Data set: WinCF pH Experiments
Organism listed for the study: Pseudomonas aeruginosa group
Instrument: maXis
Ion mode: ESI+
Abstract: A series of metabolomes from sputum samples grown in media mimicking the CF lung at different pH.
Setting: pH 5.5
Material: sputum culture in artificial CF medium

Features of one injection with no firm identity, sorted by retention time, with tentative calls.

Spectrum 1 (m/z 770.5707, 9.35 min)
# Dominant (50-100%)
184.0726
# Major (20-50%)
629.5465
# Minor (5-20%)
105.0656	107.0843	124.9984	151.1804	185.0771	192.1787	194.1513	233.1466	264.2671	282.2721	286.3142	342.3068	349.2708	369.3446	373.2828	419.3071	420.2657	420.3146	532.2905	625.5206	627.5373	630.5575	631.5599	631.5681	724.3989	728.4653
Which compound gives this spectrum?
Tentative composition C43H81NO8P+. Confidence 0.81.
Annotated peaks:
- 264.2671 C18H34N+
- 625.5206 C41H69O4+
- 627.5373 C41H71O4+
- 629.5465 C41H73O4+
- 630.5575 C37H77NO4P+
- 631.5681 C41H75O4+

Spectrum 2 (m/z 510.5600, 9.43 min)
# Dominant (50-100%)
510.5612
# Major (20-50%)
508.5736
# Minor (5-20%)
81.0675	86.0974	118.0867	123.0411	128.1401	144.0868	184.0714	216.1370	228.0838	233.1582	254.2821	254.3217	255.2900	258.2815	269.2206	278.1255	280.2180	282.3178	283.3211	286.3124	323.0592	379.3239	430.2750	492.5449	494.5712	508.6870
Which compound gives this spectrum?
Tentative composition C34H72NO+. This scan alone may not settle the call.

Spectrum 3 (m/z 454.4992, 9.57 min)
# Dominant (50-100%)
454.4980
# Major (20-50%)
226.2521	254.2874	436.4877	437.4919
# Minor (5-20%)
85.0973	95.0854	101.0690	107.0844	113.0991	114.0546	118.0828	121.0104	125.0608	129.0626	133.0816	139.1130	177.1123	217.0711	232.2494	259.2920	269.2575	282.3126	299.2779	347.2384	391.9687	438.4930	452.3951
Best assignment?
Tentative composition C30H64NO+. Some main peaks are unassigned, so the spectrum may be mixed.

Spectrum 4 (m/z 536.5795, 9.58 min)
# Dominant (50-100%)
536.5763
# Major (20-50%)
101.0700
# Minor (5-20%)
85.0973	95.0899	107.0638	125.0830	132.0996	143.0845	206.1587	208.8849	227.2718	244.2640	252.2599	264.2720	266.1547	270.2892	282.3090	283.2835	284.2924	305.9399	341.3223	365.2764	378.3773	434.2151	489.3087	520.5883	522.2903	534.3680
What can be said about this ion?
Tentative composition C36H74NO+. This scan alone may not settle the call. Some main peaks are unassigned, so the spectrum may be mixed.

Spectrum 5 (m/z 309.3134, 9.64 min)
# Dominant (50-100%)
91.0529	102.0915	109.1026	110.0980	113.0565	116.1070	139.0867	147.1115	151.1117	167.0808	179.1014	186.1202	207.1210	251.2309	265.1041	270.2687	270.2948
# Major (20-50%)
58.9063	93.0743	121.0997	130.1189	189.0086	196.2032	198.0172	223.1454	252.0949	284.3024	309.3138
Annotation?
No annotation.

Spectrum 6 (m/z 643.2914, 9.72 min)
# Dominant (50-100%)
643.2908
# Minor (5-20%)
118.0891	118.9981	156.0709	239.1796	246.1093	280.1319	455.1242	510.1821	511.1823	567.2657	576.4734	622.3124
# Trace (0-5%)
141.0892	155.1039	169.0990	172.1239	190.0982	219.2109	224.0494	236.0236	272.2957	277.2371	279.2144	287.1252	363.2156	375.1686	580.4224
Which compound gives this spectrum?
Tentative composition C33H50NaO7P2+. This ion alone may not settle the call.

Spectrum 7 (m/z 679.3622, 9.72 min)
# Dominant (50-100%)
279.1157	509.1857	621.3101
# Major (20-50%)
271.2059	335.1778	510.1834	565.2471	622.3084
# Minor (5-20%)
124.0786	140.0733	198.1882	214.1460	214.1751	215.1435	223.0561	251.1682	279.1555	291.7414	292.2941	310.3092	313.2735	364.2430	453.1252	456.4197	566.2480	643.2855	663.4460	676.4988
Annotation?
Tentative composition C35H57N2O7P2+. This ion alone may not settle the call. Confidence 0.56.
Annotated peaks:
- 214.1460 C14H18N2+•
- 310.3092 C20H40NO+
- 313.2735 C19H37O3+
- 456.4197 C31H54NO+
- 509.1857 C25H35O7P2+
- 565.2471 C29H43O7P2+
- 621.3101 C33H51O7P2+

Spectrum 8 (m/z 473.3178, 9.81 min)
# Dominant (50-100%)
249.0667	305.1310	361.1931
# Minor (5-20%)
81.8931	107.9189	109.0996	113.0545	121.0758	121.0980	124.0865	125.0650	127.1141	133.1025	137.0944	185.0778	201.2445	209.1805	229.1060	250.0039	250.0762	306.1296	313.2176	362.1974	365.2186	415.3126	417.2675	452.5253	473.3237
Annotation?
Composition C29H46O3P+; not identified further. This scan alone may not settle the call.

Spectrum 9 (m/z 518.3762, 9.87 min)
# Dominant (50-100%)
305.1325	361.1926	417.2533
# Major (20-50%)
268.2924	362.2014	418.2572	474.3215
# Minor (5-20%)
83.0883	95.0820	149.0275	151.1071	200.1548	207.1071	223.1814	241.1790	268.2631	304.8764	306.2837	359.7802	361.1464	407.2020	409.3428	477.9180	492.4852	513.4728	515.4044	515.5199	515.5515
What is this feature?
By mass alone: 151.1071 C5H15N2O3+.

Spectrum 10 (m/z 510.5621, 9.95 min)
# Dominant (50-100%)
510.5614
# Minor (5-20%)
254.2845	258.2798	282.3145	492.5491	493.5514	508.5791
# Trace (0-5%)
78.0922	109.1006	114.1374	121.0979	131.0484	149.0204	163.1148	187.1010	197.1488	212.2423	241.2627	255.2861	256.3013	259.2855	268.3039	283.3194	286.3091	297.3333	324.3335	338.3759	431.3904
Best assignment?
Tentative composition C34H72NO+.

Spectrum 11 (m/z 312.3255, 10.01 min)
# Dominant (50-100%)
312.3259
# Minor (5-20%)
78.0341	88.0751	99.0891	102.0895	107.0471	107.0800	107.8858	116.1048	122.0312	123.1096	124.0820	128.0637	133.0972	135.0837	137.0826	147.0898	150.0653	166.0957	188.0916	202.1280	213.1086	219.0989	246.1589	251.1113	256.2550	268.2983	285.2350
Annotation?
Tentative composition C20H42NO+. This scan alone may not settle the call.

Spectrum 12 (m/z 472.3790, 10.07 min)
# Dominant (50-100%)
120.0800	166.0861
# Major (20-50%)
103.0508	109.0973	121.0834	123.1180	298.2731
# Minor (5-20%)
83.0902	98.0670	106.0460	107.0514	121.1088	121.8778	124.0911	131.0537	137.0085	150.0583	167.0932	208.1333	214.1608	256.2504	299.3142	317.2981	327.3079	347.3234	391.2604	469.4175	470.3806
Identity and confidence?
Tentative composition C30H50NO3+. Some main peaks are unassigned, so the spectrum may be mixed.

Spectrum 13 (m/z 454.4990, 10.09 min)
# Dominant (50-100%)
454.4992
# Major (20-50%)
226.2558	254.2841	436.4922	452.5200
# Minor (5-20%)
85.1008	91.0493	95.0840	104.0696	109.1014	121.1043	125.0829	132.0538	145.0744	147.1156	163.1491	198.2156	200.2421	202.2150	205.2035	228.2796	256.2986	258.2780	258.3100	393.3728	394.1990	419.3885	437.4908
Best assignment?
Tentative composition C30H64NO+.

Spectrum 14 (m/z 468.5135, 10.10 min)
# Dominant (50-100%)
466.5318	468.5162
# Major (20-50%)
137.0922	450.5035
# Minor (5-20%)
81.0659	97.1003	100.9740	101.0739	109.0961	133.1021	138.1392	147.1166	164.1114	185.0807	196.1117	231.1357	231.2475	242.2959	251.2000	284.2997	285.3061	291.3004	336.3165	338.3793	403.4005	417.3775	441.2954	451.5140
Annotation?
Tentative composition C31H66NO+. This scan alone may not settle the call. Some main peaks are unassigned, so the spectrum may be mixed.

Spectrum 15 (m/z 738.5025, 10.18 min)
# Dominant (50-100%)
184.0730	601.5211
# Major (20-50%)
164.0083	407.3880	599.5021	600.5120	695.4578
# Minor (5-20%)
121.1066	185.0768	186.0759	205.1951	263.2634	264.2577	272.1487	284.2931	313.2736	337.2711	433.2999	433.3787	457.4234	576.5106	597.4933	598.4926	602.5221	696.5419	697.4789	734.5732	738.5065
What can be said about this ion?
Tentative composition C39H74NNaO8P+. Confidence 0.57.
Annotated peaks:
- 164.0083 C2H8NNaO4P+
- 205.1951 C15H25+
- 272.1487 C13H22NO5+
- 284.2931 C18H38NO+
- 313.2736 C19H37O3+
- 457.4234 C28H57O4+
- 599.5021 C37H68NaO4+
- 695.4578 C37H69NaO8P+
- 738.5065 C39H74NNaO8P+ precursor

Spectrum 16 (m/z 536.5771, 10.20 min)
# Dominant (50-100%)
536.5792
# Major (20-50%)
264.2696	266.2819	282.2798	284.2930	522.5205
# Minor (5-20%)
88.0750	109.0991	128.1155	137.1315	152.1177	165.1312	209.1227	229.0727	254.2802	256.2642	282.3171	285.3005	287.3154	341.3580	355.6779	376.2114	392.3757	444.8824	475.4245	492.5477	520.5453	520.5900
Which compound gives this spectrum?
Tentative composition C36H74NO+.

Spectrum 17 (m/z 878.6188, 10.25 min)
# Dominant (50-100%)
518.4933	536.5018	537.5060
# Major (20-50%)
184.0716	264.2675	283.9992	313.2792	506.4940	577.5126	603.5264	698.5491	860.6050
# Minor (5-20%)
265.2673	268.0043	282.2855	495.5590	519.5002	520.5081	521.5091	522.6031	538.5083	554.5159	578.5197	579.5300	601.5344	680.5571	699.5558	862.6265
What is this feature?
Losses from the precursor: H2O to 860.6050, C12H20O10 to 554.5159.

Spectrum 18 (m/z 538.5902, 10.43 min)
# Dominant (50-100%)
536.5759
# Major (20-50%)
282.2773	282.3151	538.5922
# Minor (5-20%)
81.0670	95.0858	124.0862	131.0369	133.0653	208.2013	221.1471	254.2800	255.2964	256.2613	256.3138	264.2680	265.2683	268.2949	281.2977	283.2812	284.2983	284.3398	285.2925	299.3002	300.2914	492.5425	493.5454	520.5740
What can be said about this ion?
Tentative composition C36H76NO+. This scan alone may not settle the call.

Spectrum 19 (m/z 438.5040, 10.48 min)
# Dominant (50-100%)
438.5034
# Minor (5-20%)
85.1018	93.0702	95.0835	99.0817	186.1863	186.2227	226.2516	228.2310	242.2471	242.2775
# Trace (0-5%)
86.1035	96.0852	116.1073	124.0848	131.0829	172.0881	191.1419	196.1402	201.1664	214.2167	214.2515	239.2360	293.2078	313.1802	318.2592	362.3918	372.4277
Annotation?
Tentative composition C30H64N+. This scan alone may not settle the call.
